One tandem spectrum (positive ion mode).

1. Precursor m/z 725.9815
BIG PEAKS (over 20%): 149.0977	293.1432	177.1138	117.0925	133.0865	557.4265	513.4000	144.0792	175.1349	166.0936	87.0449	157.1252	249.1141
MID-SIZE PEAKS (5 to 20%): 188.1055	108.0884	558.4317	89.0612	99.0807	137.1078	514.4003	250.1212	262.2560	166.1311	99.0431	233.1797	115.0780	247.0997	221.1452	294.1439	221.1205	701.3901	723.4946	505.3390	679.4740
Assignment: Small ions: 149.0977 C10H13O+, 137.1078 C8H13N2+, 117.0925 C6H13O2+, 89.0612 C4H9O2+, 87.0449 C4H7O2+. Formula: undetermined. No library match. tR 600 s.

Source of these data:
Organism or sample type: Homo sapiens
Instrument: maXis
Study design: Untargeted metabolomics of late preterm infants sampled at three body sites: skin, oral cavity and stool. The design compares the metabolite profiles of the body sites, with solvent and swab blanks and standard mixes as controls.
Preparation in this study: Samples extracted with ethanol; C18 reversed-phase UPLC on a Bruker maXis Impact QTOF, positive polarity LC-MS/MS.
Method: C18 RP-UPLC maXis Impact positive mode
Material: feces
Clinical group: healthy late preterm infant
